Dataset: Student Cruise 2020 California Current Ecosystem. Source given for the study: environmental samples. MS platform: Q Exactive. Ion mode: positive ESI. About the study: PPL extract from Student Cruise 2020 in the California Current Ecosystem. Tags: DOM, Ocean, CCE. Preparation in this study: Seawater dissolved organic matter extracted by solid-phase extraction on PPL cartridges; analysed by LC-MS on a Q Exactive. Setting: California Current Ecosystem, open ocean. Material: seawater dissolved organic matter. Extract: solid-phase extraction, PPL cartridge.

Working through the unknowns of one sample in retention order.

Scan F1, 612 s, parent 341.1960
strong (>30%): 133.1013 [C10H13+] 161.1324 [C12H17+] 171.1168 [C13H15+] 189.1275 [C13H17O+] 217.1225 221.1532 231.1380 [C15H19O2+] 249.1479 263.1654 [C16H23O3+ (loss of C2H6O3)] 281.1766 [C16H25O4+ (loss of C2H4O2)] 296.2946 309.1725
medium (5-30%): 107.0858 [C8H11+] 119.0857 [C9H11+] 121.1013 [C9H13+] 123.1169 [C9H15+] 147.1170 [C11H15+] 161.0959 [C11H13O+] 175.1120 [C12H15O+] 259.1332 [C16H19O3+ (loss of C2H10O3)] 267.1381 281.1516
ID: Tentative composition C18H29O6+.

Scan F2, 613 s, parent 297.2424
strong (>30%): 95.0860 [C7H11+] 109.1015 [C8H13+] 137.0961 [C9H13O+] 149.1325 [C11H17+] 279.2317
medium (5-30%): 81.0704 [C6H9+] 83.0861 [C6H11+] 107.0859 [C8H11+] 111.0807 [C7H11O+] 121.1014 [C9H13+] 123.1170 [C9H15+] 135.1168 [C10H15+] 137.1324 [C10H17+] 139.1117 [C9H15O+] 151.1118 [C10H15O+] 151.1479 [C11H19+] 173.1324 203.1794 [C15H23+ (loss of C3H10O3)] 233.2265 [C17H29+ (loss of CH2O2 + H2O)] 237.1281 243.2106 261.2213 [C18H29O+ (loss of 2 H2O)]
ID: C18H33O3+; most likely C18H32O3 as [M+H]+. No structure assigned.

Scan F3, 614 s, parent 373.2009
strong (>30%): 197.1319 225.1274 [C16H17O+] 239.1430 [C17H19O+] 253.1223 [C17H17O2+] 253.1591 [C18H21O+] 267.1380 [C18H19O2+] 281.1539 [C19H21O2+ (loss of C3H8O3)] 295.1693 [C20H23O2+ (loss of C2H6O3)] 299.1648 [C19H23O3+ (loss of C3H6O2)] 313.1799 [C20H25O3+ (loss of C2H4O2)] 341.1750 [C21H25O4+ (loss of CH4O)] 355.1899 373.2003 [C22H29O5+ (precursor)]
medium (5-30%): 119.0858 [C9H11+] 171.1163 183.1170 [C14H15+] 209.1313 211.1123 [C15H15O+] 211.1481 [C16H19+] 221.1343 235.1487 [C18H19+] 281.1898
ID: Composition C22H29O5+; not identified further.

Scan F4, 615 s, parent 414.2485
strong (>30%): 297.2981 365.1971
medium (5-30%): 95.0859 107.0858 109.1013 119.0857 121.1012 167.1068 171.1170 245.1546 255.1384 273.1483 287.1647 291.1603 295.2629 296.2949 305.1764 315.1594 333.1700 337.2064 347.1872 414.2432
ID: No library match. Formula: undetermined. Small ions: 171.1170 C13H15+, 121.1012 C9H13+, 119.0857 C9H11+, 109.1013 C8H13+, 107.0858 C8H11+, 95.0859 C7H11+.

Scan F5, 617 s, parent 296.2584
strong (>30%): 81.0705 [C6H9+] 93.0704 [C7H9+] 95.0860 [C7H11+] 107.0859 [C8H11+] 109.1015 [C8H13+] 121.1014 [C9H13+] 135.1169 [C10H15+] 153.1274 [C10H17O+] 261.2212 279.2318
medium (5-30%): 79.0548 [C6H7+] 83.0861 [C6H11+] 97.0653 [C6H9O+] 97.1016 [C7H13+] 123.1170 [C9H15+] 137.1324 [C10H17+] 149.1325 [C11H17+] 170.1174 [C9H16NO2+] 233.2264 [C17H29+ (loss of CH5NO2)] 243.2107 [C18H27+ (loss of 2 H2O + NH3)] 251.2370 [C17H31O+ (loss of CH3NO)] 296.2585 [C18H34NO2+ (precursor)]
ID: Composition C18H34NO2+; not identified further.

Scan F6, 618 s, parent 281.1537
strong (>30%): 175.0754 [C11H11O2+] 249.1492 263.1431 [C19H19O+ (loss of H2O)] 281.1537 [C19H21O2+ (precursor)]
medium (5-30%): 85.0655 [C5H9O+] 95.0859 [C7H11+] 107.0857 [C8H11+] 109.1016 [C8H13+] 119.0857 [C9H11+] 121.1015 [C9H13+] 133.1013 [C10H13+] 135.1172 [C10H15+] 147.1169 [C11H15+] 165.0913 [C10H13O2+] 203.1799 207.1170 [C16H15+ (loss of C3H6O2)] 221.1329 [C17H17+ (loss of C2H4O2)] 221.1538 221.1905 235.1487 [C18H19+ (loss of CH2O2)] 249.1847 253.1593 [C18H21O+ (loss of CO)]
ID: C19H21O2+; most likely C19H20O2 as [M+H]+. No structure assigned.

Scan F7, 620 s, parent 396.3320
strong (>30%): 89.0603 [C4H9O2+] 133.0860 [C6H13O3+]
medium (5-30%): 85.1018 [C6H13+] 177.1123 [C8H17O4+] 229.2163 239.1489 [C10H23O6+] 379.3055 [C20H43O6+ (loss of NH3)]
weak (<5%): 83.0861 87.0446 99.1172 107.0707 117.0912 141.1639 151.0965 185.1901 195.1226 259.1689 273.2423 287.1646 315.1596 319.1893 347.1845
ID: Tentatively 2-[2-[2-[2-(2-decoxyethoxy)ethoxy]ethoxy]ethoxy]ethanol, CCCCCCCCCCOCCOCCOCCOCCOCCO or a related isomer (C20H42O6, [M+NH4]+). Class: Organooxygen compounds.
Possible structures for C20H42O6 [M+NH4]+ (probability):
- 2-[2-[2-[2-(2-decoxyethoxy)ethoxy]ethoxy]ethoxy]ethanol, CCCCCCCCCCOCCOCCOCCOCCOCCO: 0.51
- CCCCC(C)CCCCOCCOCCOCCOCCOCCO: 0.06
- CCCCCCC(C)CCOCCOCCOCCOCCOCCO: 0.05
- CC(C)CCCCCCCOCCOCCOCCOCCOCCO: 0.04
- CCCCCC(C)CCCOCCOCCOCCOCCOCCO: 0.04
- other: 0.30

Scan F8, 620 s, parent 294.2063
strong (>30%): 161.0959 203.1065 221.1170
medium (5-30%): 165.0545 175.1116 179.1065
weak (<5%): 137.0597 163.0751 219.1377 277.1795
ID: Composition C17H28NO3+; not identified further.

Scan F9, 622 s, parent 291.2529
strong (>30%): 89.0603
medium (5-30%): 83.0862 [C6H11+] 85.1018 [C6H13+] 95.0859 [C7H11+] 109.1016 [C8H13+] 133.0861 145.1012 147.1170 [C11H15+] 151.0967 [C6H15O4+] 159.1171 171.1170 217.1587 231.1390 231.1745 259.1337 259.1693
weak (<5%): 107.0706 [C4H11O3+] 119.0861 [C9H11+] 133.1013 [C10H13+] 185.1327 203.1434 273.1858
ID: Tentatively 2-[2-(2-decoxyethoxy)ethoxy]ethanol, CCCCCCCCCCOCCOCCOCCO or a related isomer (C16H34O4, [M+H]+). Class: Organooxygen compounds.
Possible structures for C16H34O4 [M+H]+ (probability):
- 2-[2-(2-decoxyethoxy)ethoxy]ethanol, CCCCCCCCCCOCCOCCOCCO: 0.64
- 2-[2-[2-(8-methylnonoxy)ethoxy]ethoxy]ethanol, CC(C)CCCCCCCOCCOCCOCCO: 0.03
- other: 0.33

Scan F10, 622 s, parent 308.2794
strong (>30%): 89.0603 151.0966 [C6H15O4+]
medium (5-30%): 85.1018 [C6H13+] 107.0708 [C4H11O3+] 133.0861 291.2532 [C16H35O4+ (loss of NH3)]
weak (<5%): 81.0704 83.0864 95.0863 97.1013 105.0705 107.0861 120.0900 141.1641 190.1292 229.2173 231.1395 259.1331 259.1709
ID: Tentatively 2-[2-(2-decoxyethoxy)ethoxy]ethanol, CCCCCCCCCCOCCOCCOCCO or a related isomer (C16H34O4, [M+NH4]+). Class: Organooxygen compounds.
Possible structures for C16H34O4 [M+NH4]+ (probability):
- 2-[2-(2-decoxyethoxy)ethoxy]ethanol, CCCCCCCCCCOCCOCCOCCO: 0.56
- 2-[2-[2-(8-methylnonoxy)ethoxy]ethoxy]ethanol, CC(C)CCCCCCCOCCOCCOCCO: 0.11
- other: 0.33

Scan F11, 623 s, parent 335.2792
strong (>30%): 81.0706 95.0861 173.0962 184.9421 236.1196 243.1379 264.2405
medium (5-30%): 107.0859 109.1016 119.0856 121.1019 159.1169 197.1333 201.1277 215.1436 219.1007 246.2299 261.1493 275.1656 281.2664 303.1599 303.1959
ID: Composition C18H39O5+; not identified further. This ion alone may not settle the call.

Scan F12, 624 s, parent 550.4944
strong (>30%): 183.1855 [C11H23N2+] 550.4958 [C33H64N3O3+ (precursor)]
medium (5-30%): 81.0706 [C6H9+] 93.0705 [C7H9+] 95.0861 [C7H11+] 105.0704 [C8H9+] 107.0861 [C8H11+] 109.1019 [C8H13+] 119.0858 [C9H11+] 121.1015 [C9H13+] 131.0859 [C10H11+] 133.1013 [C10H13+] 135.0803 [C9H11O+] 145.1016 [C11H13+] 165.0912 [C10H13O2+] 171.1171 [C13H15+] 173.0964 [C12H13O+] 173.1329 [C13H17+] 184.1698 [C11H22NO+] 187.1120 [C13H15O+] 501.2490 532.4838 [C33H62N3O2+ (loss of H2O)]
ID: C33H64N3O3+; most likely C33H63N3O3 as [M+H]+. No structure assigned. A better scan would help confirm this.

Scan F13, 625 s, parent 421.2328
strong (>30%): 146.9819 [C2H5NaO4P+] 321.1440 [C12H27NaO6P+] 421.2349 [C18H39NaO7P+ (precursor)]
medium (5-30%): 95.0863 [C7H11+] 107.0859 [C8H11+] 221.0550 [C6H15NaO5P+] 269.1545 293.1004 329.1777
weak (<5%): 121.1016 [C9H13+] 133.1017 [C10H13+] 145.1019 [C11H13+] 159.1179 [C12H15+] 161.0973 [C11H13O+] 177.0918 [C11H13O2+] 185.1338 [C14H17+] 203.0455 [C6H13NaO4P+] 255.1387 283.1716 297.1500 385.2004 389.1943
ID: Likely Tri(butoxyethyl)phosphate, CCCCOCCOP(=O)(OCCOCCCC)OCCOCCCC (C18H39O7P, [M+Na]+). Class: Organic phosphoric acids and derivatives.
Possible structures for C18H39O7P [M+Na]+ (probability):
- Tri(butoxyethyl)phosphate, CCCCOCCOP(=O)(OCCOCCCC)OCCOCCCC: 0.83
- tris[2-(2-methylpropoxy)ethyl] phosphate, CC(C)COCCOP(=O)(OCCOCC(C)C)OCCOCC(C)C: 0.05
- other: 0.12

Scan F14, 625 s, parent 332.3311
strong (>30%): 91.0547 [C7H7+] 332.3310 [C23H42N+ (precursor)]
medium (5-30%): 240.2684
weak (<5%): 127.1118 279.2318
ID: Tentatively Benzyl-dimethyl-tetradecylammonium, CCCCCCCCCCCCCC[N+](C)(C)Cc1ccccc1 or a related isomer (C23H42N, [M]+). Class: Benzene and substituted derivatives.
Possible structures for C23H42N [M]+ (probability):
- Benzyl-dimethyl-tetradecylammonium, CCCCCCCCCCCCCC[N+](C)(C)Cc1ccccc1: 0.32
- other: 0.68

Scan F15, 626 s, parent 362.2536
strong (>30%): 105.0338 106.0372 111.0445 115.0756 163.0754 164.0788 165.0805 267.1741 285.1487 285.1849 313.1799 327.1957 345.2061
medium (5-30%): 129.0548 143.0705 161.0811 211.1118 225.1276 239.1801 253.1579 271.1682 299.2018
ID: C18H36NO6+; most likely C18H32O6 as [M+NH4]+. No structure assigned. Much of the strong signal is not assigned to this ion.

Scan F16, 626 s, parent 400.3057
strong (>30%): 153.0912 [C9H13O2+] 199.0734 283.2634 [C18H35O2+]
medium (5-30%): 83.0860 [C6H11+] 89.0603 95.0860 [C7H11+] 107.0861 [C8H11+] 109.1016 [C8H13+] 119.0858 [C9H11+] 121.0649 [C8H9O+] 121.1016 [C9H13+] 133.1017 [C10H13+] 145.1016 [C11H13+] 157.1013 [C12H13+] 200.0773 209.1327 [C16H17+] 271.1544 [C14H23O5+] 287.1646 300.1649 319.1887 337.2162 368.1922
ID: Tentative composition C22H42NO5+.

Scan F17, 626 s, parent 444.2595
strong (>30%): 183.1170 [C14H15+] 197.1330 [C15H17+] 215.1430 [C15H19O+] 225.1284 [C16H17O+] 239.1440 [C17H19O+] 243.1380 [C16H19O2+] 257.1537 267.1379 275.1656 285.1481 299.1641 303.1600 317.1757 [C19H25O4+] 327.1595 [C20H23O4+] 335.1909 345.1697 [C20H25O5+ (loss of C2H13NO3)] 349.2034 [C20H29O5+ (loss of C2H9NO3)] 359.1856 [C21H27O5+ (loss of CH11NO3)] 363.1830
medium (5-30%): 95.0860 [C7H11+] 167.1064 [C10H15O2+] 331.1882
ID: C22H38NO8+; most likely C22H34O8 as [M+NH4]+. No structure assigned.

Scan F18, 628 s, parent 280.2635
strong (>30%): 81.0705 [C6H9+] 83.0861 [C6H11+] 95.0861 [C7H11+] 97.1018 [C7H13+] 109.1016 [C8H13+] 121.1015 [C9H13+] 123.1171 [C9H15+] 133.1011 [C10H13+] 147.1172 [C11H15+] 245.2264 [C18H29+ (loss of H2O + NH3)] 263.2374 [C18H31O+ (loss of NH3)] 280.2636 [C18H34NO+ (precursor)]
medium (5-30%): 91.0548 [C7H7+] 93.0707 [C7H9+] 97.0653 [C6H9O+] 105.0702 [C8H9+] 107.0860 [C8H11+] 119.0857 [C9H11+] 135.1168 [C10H15+] 137.1327 [C10H17+] 149.1323 [C11H17+] 161.1330
ID: Probably FA 18:2 amide, C18H33NO, as [M+H]+.

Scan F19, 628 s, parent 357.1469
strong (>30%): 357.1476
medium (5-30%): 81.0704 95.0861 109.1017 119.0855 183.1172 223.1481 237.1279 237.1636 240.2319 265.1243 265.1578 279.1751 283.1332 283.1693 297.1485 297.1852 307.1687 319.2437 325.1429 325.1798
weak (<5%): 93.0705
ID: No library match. Formula: undetermined. Small ions: 119.0855 C9H11+, 109.1017 C8H13+, 95.0861 C7H11+, 93.0705 C7H9+, 81.0704 C6H9+.

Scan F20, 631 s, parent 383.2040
strong (>30%): 383.2064 [C18H32NaO7+ (precursor)]
medium (5-30%): 95.0860 [C7H11+] 107.0859 [C8H11+] 109.1016 [C8H13+] 119.0860 [C9H11+] 121.1014 [C9H13+] 135.0805 [C9H11O+] 145.1014 [C11H13+] 157.1016 [C12H13+] 159.1172 [C12H15+] 171.1170 [C13H15+] 207.1173 [C16H15+] 221.1328 263.1433 291.1378 295.1693 309.1854 323.1645 323.2012 327.1415 [C14H24NaO7+ (loss of C4H8)] 351.1584 351.1961
ID: Composition C18H32NaO7+; not identified further. This ion alone may not settle the call.

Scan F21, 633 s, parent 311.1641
strong (>30%): 222.1031 251.1431 [C18H19O+ (loss of C2H4O2)] 279.1380 [C19H19O2+ (loss of CH4O)] 283.2171
medium (5-30%): 95.0861 [C7H11+] 115.0393 [C5H7O3+] 116.0428 117.0437 133.1014 [C10H13+] 137.0595 [C8H9O2+] 138.0632 166.0580 167.0598 181.1133 193.1224 [C12H17O2+] 194.1252 195.1290 223.1237 255.1493 279.0741 279.1842 311.1642 [C20H23O3+ (precursor)]
ID: Tentative composition C20H23O3+.

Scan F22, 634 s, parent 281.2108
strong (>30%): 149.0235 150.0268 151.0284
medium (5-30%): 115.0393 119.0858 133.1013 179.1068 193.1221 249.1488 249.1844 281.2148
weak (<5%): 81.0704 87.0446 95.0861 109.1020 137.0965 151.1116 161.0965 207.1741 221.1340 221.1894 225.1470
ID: Tentative composition C17H29O3+. Much of the strong signal is not assigned to this ion.
